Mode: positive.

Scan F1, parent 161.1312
{161.1312, 100} <C12H17+ (precursor)>
{159.1105, 3}
{146.1095, 2}
{134.1024, 2}
{133.1116, 4}
{133.0993, 7}
{132.0977, 3}
{120.0835, 2}
{119.0850, 31} <C9H11+ (C3H6 lost)>
{117.0695, 6} <C9H9+ (C3H8 lost)>
{114.0364, 3}
{107.0866, 12}
{106.0686, 3}
{105.0690, 28} <C8H9+ (C4H8 lost)>
{103.0538, 15} <C8H7+ (C4H10 lost)>
{102.9983, 5}
{101.0583, 3}
-> Composition C12H17+; not identified further. A better scan would help confirm this. (p = 0.96). tR 730 s. Energy setting: 10.

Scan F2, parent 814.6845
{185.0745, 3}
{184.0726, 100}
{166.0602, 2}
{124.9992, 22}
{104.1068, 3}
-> [M+H]+ of SM 42:2;O2, C47H93N2O6P. The selected precursor is its M+1 isotope peak. (p = 0.93). tR 726 s. Energy setting: 63.

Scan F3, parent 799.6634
{264.2693, 6}
{264.1682, 2}
{228.1987, 2}
{227.1740, 3}
{185.0822, 2}
{184.0722, 100} <C5H15NO4P+>
{159.1149, 5} <C12H15+>
{146.9804, 3}
{136.9294, 2}
{135.1129, 2}
{124.9993, 22} <C2H6O4P+>
{124.9753, 2}
{107.0883, 3}
-> [M+H]+ of SM 41:2;O2, C46H91N2O6P. A better scan would help confirm this. (p = 0.93). tR 765 s. Energy setting: 62.

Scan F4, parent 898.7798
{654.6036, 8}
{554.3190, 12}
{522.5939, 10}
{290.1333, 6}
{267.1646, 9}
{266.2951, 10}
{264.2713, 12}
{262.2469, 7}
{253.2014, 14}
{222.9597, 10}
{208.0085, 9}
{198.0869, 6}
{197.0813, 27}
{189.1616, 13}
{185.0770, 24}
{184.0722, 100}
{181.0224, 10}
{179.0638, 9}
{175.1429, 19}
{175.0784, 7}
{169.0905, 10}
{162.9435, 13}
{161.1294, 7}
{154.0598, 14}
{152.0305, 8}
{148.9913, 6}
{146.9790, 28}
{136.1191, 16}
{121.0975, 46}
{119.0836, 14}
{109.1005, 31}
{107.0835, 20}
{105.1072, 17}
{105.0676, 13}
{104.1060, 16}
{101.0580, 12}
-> By mass alone: 154.0598 C6H8N3O2+, 109.1005 C8H13+, 104.1060 C5H14NO+. Often a marker: 104.1060 (choline); isomers are possible. No formula scored well. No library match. tR 744 s. Energy setting: 69.

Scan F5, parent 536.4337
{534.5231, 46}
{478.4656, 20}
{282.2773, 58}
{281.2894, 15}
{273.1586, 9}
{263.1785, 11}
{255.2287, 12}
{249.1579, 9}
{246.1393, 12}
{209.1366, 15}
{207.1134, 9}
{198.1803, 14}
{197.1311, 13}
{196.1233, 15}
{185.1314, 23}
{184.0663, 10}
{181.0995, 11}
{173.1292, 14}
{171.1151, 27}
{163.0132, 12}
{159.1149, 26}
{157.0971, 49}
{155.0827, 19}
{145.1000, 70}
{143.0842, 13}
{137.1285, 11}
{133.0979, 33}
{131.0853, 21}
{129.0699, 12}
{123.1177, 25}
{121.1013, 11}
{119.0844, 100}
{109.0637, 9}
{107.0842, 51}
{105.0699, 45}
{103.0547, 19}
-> By mass alone: 171.1151 C13H15+, 145.1000 C11H13+, 143.0842 C11H11+, 131.0853 C10H11+, 119.0844 C9H11+, 107.0842 C8H11+, 105.0699 C8H9+. No formula scored well. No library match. tR 721 s. Energy setting: 40.

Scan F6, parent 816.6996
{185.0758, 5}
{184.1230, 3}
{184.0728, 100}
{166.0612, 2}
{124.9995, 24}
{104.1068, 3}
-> Likely the lipid SM 42:1;O2 (C47H95N2O6P, [M+H]+). The selected precursor is its M+1 isotope peak. (p = 0.87). tR 735 s. Energy setting: 63.

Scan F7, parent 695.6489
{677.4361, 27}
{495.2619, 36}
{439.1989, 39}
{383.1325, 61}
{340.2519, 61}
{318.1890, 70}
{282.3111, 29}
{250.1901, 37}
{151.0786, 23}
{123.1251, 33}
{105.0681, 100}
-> Tentative composition C47H84NO2+. The selected precursor is its M+1 isotope peak. tR 775 s. Energy setting: 53.

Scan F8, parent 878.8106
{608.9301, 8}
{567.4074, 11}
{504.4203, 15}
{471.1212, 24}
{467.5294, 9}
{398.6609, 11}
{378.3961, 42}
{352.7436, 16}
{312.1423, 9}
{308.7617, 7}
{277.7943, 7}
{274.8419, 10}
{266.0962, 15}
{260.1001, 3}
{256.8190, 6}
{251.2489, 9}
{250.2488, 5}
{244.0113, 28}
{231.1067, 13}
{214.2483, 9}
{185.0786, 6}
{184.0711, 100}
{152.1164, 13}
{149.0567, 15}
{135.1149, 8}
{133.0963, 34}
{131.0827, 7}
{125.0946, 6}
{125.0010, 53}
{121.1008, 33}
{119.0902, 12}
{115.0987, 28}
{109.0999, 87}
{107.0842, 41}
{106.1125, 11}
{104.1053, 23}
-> By mass alone: 133.0963 C5H13N2O2+, 121.1008 C9H13+, 109.0999 C8H13+. No formula scored well. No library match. tR 809 s. Energy setting: 68.

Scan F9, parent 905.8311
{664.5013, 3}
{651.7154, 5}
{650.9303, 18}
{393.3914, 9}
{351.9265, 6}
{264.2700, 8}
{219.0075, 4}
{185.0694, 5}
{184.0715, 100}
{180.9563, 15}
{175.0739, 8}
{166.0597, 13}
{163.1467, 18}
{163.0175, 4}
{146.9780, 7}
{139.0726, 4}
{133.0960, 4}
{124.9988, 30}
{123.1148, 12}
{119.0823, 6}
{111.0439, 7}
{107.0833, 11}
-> By mass alone: 163.1467 C12H19+, 111.0439 C6H7O2+. No formula scored well. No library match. tR 773 s. Energy setting: 70.

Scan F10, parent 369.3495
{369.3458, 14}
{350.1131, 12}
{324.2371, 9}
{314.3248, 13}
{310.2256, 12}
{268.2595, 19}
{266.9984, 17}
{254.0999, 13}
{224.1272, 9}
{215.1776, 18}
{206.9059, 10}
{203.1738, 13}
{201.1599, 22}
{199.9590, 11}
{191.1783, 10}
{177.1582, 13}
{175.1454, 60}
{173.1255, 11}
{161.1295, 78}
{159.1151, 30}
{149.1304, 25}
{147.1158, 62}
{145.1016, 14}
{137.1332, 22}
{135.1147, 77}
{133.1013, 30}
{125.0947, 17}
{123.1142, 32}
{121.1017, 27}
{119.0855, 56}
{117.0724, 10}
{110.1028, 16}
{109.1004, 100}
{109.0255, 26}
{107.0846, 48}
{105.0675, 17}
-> Composition C27H45+; not identified further. A better scan would help confirm this. tR 865 s. Energy setting: 27.

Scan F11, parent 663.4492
{663.4507, 3} <C42H64O4P+ (precursor)>
{630.4816, 7}
{551.3244, 4} <C34H48O4P+ (C8H16 lost)>
{496.2021, 4}
{495.2577, 73}
{441.1279, 4}
{439.1989, 100} <C26H32O4P+>
{422.2435, 3}
{383.1372, 91} <C22H24O4P+>
{339.2697, 8}
{328.0043, 2}
{327.0740, 43}
{322.0836, 3}
{298.3095, 4}
{284.2747, 3}
{282.3079, 8}
{278.2879, 6}
{251.0480, 8}
{233.1882, 8} <C16H25O+>
{233.0322, 10}
{232.1031, 6}
{215.1447, 16}
{207.0291, 8}
{187.1454, 8}
{161.1330, 8}
{161.0934, 3}
{147.1128, 6}
{145.0992, 5}
{137.1279, 8}
{133.1007, 2}
{115.0566, 4}
{111.0794, 7} <C7H11O+>
{110.0931, 18}
{107.0845, 8} <C8H11+>
{103.0366, 13}
-> Tentative composition C42H64O4P+. This spectrum alone may not be enough to confirm it. (p = 0.70). tR 746 s. Energy setting: 51.
Structure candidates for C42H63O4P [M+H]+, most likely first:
Tris(2,4-di-tert-butylphenyl)phosphate, CC(C)(C)c1ccc(OP(=O)(Oc2ccc(C(C)(C)C)cc2C(C)(C)C)Oc2ccc(C(C)(C)C)cc2C(C)(C)C)c(C(C)(C)C)c1, p=0.12
tris[4-(2,4,4-trimethylpentan-2-yl)phenyl] phosphate, CC(C)(C)CC(C)(C)c1ccc(OP(=O)(Oc2ccc(C(C)(C)CC(C)(C)C)cc2)Oc2ccc(C(C)(C)CC(C)(C)C)cc2)cc1, p=0.03
tris(4-octylphenyl) phosphate, CCCCCCCCc1ccc(OP(=O)(Oc2ccc(CCCCCCCC)cc2)Oc2ccc(CCCCCCCC)cc2)cc1, p=0.03
tris(3,5-ditert-butylphenyl) phosphate, CC(C)(C)c1cc(OP(=O)(Oc2cc(C(C)(C)C)cc(C(C)(C)C)c2)Oc2cc(C(C)(C)C)cc(C(C)(C)C)c2)cc(C(C)(C)C)c1, p=0.03
none of these, p=0.79

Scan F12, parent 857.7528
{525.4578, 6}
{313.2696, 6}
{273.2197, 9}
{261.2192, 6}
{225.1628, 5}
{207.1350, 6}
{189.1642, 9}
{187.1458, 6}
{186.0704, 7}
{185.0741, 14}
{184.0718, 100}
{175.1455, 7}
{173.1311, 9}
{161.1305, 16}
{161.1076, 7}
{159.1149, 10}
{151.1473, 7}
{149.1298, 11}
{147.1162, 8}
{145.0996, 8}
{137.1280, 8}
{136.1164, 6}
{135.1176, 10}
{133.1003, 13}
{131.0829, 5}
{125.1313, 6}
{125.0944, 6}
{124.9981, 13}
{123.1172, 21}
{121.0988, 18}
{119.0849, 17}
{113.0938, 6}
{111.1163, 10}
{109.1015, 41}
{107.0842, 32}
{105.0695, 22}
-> By mass alone: 173.1311 C13H17+, 151.1473 C11H19+, 147.1162 C11H15+, 145.0996 C11H13+, 133.1003 C10H13+, 125.1313 C9H17+, 119.0849 C9H11+, 111.1163 C8H15+, 105.0695 C8H9+. No formula scored well. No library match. tR 712 s. Energy setting: 66.

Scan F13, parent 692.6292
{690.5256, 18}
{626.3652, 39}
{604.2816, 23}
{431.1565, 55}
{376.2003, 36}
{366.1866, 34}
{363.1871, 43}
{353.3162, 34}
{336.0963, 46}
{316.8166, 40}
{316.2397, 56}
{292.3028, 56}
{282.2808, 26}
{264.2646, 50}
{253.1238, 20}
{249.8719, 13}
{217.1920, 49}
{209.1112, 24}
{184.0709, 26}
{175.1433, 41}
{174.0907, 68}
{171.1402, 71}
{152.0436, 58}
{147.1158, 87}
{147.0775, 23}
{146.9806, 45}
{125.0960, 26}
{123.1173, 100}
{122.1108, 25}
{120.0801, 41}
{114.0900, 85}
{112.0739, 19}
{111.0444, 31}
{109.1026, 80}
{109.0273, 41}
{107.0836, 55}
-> By mass alone: 147.1158 C11H15+, 120.0801 C8H10N+. Often a marker: 120.0801 (phenylalanine immonium); isomers are possible. No formula scored well. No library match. tR 794 s. Energy setting: 53.

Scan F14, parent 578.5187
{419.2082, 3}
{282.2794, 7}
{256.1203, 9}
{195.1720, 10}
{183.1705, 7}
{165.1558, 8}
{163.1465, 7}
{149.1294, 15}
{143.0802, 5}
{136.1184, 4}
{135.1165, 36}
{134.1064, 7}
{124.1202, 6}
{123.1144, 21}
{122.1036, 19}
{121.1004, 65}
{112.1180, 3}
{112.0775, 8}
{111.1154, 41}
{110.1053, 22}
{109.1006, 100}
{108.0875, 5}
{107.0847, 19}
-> Composition C37H69O4+; not identified further. The selected precursor is its M+1 isotope peak. (p = 0.96). tR 721 s. Energy setting: 44.

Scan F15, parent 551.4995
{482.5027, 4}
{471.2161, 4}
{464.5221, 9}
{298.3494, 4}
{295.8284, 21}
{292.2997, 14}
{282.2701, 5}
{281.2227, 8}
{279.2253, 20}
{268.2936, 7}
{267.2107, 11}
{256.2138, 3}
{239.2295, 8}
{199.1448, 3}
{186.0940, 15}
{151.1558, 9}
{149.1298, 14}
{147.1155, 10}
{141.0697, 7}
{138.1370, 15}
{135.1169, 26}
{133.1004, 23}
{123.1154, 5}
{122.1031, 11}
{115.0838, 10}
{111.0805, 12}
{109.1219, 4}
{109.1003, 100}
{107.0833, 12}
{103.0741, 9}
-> By mass alone: 147.1155 C11H15+, 141.0697 C11H9+, 133.1004 C10H13+, 123.1154 C9H15+, 109.1003 C8H13+. Candidate ion formulas, none certain: C35H67O4+ (27% of fragment height). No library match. tR 720 s. Energy setting: 42.

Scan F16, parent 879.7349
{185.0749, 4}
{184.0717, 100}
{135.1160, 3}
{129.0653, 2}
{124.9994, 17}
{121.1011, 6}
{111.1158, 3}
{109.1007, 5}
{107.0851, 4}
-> By mass alone: 121.1011 C9H13+, 109.1007 C8H13+. No formula scored well. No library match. tR 715 s. Energy setting: 68.

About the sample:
Organism: Homo sapiens
Acquired on: Agilent 6550 QTOF
This injection: material: follicular fluid; method: RPLC positive mode; clinical group: unexplained infertility; fertility status: UI; sample source: Follicular fluid
Title: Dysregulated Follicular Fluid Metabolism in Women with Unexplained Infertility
